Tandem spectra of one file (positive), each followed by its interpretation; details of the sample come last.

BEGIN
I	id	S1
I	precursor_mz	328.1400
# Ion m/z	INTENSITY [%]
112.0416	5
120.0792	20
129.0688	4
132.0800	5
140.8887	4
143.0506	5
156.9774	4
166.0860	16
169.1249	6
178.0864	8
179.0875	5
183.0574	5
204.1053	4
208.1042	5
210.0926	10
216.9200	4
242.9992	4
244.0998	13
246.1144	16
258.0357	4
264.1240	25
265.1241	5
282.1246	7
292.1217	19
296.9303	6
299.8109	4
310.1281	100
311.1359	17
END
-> C15H22NO7+; most likely C15H21NO7 as [M+H]+. No structure assigned. tR 32 s.
Annotated peaks: 132.0800 C9H10N+; 166.0860 C9H12NO2+; 178.0864 C10H12NO2+; 264.1240 C14H18NO4+ (loss of CH2O2 + H2O); 310.1281 C15H20NO6+ (loss of H2O); 311.1359 C15H21NO6+•

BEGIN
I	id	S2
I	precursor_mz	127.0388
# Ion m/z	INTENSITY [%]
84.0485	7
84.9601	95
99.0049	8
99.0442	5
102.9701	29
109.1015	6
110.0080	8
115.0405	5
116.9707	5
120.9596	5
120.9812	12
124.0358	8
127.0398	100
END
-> Ion formula C6H7O3+; adduct and structure open. This scan alone may not settle the call. Some main peaks are unassigned, so the spectrum may be mixed. tR 38 s.

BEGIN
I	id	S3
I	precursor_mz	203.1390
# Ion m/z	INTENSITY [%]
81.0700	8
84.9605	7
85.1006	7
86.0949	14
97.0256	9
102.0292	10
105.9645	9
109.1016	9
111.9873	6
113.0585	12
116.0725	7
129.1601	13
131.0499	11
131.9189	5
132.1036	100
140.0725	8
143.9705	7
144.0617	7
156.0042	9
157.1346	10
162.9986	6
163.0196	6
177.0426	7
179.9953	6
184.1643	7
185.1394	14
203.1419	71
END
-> Low-mass fragments fit 85.1006 C6H13+, 81.0700 C6H9+. tR 39 s.

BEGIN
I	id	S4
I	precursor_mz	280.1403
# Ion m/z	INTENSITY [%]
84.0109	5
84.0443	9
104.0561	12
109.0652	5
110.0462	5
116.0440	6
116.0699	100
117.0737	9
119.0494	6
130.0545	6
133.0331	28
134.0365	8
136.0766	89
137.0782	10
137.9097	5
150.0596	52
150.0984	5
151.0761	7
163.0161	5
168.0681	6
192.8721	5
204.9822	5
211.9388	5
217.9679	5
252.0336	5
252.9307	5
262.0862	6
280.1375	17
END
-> Low-mass fragments fit 84.0443 C4H6NO+. tR 42 s.

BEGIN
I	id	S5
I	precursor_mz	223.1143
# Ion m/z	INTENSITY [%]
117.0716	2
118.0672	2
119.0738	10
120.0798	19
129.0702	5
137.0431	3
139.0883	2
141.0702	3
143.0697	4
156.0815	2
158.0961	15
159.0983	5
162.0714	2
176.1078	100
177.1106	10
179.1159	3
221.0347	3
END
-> Unknown. tR 42 s.

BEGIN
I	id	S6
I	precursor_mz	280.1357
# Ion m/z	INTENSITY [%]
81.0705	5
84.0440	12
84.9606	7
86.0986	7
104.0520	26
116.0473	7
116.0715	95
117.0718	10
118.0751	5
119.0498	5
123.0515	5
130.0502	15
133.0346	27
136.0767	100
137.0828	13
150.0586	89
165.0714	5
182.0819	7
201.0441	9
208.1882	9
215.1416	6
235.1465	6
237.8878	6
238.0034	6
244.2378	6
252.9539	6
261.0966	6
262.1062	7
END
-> Low-mass fragments fit 84.0440 C4H6NO+, 81.0705 C6H9+. tR 43 s.

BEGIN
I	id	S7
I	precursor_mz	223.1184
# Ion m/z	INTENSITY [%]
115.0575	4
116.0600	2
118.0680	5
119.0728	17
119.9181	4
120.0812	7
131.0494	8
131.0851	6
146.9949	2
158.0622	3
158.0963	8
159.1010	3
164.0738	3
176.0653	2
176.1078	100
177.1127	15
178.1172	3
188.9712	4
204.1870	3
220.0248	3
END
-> Low-mass fragments fit 131.0851 C10H11+, 120.0812 C8H10N+. tR 44 s.

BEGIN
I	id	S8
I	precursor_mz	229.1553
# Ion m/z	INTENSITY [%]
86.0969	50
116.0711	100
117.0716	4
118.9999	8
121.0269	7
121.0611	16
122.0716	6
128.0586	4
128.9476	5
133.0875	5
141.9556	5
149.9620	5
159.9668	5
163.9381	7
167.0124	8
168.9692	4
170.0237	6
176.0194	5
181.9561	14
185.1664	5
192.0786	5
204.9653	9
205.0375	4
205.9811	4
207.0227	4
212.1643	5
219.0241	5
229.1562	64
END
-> Tentatively H-Ile-Pro-OH, CCC(C)C(N)C(=O)N1CCCC1C(=O)O or a related isomer (C11H20N2O3, [M+H]+). tR 51 s.
Annotated peaks: 86.0969 C5H12N+; 116.0711 C5H10NO2+; 121.0611 C3H9N2O3+; 229.1562 C11H21N2O3+ precursor
Chance of each structure for C11H20N2O3 [M+H]+: 15% H-Ile-Pro-OH, CCC(C)C(N)C(=O)N1CCCC1C(=O)O; 15% Leucylproline, CC(C)CC(N)C(=O)N1CCCC1C(=O)O; 70% something else

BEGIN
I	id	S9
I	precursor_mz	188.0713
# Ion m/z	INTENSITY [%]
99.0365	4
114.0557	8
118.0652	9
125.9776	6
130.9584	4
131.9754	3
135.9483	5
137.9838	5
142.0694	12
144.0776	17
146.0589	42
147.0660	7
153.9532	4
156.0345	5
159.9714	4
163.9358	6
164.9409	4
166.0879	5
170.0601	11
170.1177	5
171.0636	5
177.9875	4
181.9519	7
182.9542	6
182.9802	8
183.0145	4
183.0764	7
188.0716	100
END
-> Ion formula C11H10NO2+; adduct and structure open. tR 54 s.

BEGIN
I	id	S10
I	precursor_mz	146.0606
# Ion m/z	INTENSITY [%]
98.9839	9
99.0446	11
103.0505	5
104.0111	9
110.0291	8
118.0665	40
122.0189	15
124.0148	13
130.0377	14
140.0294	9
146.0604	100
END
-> Ion formula C9H8NO+; adduct and structure open. This scan alone may not settle the call. tR 58 s.

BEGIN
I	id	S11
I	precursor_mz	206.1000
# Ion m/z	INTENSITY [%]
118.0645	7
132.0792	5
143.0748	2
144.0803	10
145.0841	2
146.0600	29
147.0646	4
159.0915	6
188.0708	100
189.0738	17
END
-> Low-mass fragments fit 144.0803 C10H10N+. tR 60 s.

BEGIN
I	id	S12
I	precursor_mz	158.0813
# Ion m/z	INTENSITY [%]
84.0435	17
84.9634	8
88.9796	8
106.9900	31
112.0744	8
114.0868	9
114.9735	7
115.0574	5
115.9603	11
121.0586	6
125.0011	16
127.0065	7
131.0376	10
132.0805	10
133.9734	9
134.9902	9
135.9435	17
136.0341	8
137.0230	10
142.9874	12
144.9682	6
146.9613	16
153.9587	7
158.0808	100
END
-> Ion formula probably C7H12NO3+. Some main peaks are unassigned, so the spectrum may be mixed. tR 61 s.

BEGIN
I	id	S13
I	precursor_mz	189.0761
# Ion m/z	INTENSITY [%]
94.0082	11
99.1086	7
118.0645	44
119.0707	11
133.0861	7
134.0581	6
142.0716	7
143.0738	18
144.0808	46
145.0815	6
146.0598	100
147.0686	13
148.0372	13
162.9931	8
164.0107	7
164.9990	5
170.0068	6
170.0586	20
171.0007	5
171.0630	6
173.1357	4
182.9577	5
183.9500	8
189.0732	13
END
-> Ion formula probably C8H13O5+. Possibly formed in the source. Some main peaks are unassigned, so the spectrum may be mixed. tR 61 s.

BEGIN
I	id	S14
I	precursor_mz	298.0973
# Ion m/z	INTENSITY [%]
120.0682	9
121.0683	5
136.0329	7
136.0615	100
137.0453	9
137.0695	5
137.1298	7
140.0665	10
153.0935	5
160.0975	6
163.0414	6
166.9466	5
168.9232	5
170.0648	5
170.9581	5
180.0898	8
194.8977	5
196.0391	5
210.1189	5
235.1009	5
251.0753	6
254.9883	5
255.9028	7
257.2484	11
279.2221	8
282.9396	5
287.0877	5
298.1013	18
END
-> Tentatively 5'-methylthioadenosine, CSCC1OC(n2cnc3c(N)ncnc32)C(O)C1O or a related isomer (C11H15N5O3S, [M+H]+). tR 62 s.
Annotated peaks: 121.0683 C5H13OS+; 136.0615 C5H6N5+; 137.0453 C5H5N4O+; 160.0975 C7H14NO3+
Chance of each structure for C11H15N5O3S [M+H]+: 23% 5'-methylthioadenosine, CSCC1OC(n2cnc3c(N)ncnc32)C(O)C1O; 5% CC1(n2cnc3c(N)ncnc32)OC(CO)C(O)C1S; 72% something else

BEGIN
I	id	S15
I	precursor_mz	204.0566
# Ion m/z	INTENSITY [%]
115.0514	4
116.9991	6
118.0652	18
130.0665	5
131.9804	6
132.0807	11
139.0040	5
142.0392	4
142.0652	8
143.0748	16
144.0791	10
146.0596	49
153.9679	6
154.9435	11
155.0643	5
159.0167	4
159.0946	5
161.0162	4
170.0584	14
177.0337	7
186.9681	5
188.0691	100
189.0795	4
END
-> Low-mass fragments fit 142.0652 C10H8N+, 118.0652 C8H8N+. tR 64 s.

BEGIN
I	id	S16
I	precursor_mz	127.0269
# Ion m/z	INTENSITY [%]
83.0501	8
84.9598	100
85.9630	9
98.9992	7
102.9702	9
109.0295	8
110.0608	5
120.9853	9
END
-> Likely inorganic or metal-containing ion. tR 75 s.

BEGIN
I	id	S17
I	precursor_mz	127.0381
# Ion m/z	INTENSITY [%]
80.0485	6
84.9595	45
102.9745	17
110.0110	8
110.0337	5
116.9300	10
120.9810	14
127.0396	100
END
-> Likely inorganic or metal-containing ion. tR 93 s.

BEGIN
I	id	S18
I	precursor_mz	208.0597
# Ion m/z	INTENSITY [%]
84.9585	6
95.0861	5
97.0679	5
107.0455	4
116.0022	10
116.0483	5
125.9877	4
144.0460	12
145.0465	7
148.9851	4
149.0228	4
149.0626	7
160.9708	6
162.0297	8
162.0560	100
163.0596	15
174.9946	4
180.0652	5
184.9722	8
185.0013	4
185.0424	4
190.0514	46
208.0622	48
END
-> C10H10NO4+; most likely C10H9NO4 as [M+H]+. No structure assigned. This scan alone may not settle the call. tR 94 s.
Annotated peaks: 162.0560 C9H8NO2+ (loss of CH2O2); 180.0652 C9H10NO3+ (loss of CO); 208.0622 C10H10NO4+ precursor

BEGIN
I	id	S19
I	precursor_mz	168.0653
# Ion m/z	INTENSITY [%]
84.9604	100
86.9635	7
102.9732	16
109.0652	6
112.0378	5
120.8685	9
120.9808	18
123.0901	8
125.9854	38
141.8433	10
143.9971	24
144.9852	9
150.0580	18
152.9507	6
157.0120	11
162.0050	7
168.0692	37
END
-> Ion formula probably C8H10NO3+. This ion alone may not settle the call. Some main peaks are unassigned, so the spectrum may be mixed. tR 105 s.

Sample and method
Species: Homo sapiens
Acquired on: impact
Material: feces
Extract: ethanol-water (9:1)
Method: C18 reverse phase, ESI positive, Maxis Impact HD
Time: day 18
Clinical group: healthy
Title: Malawi Legume Study
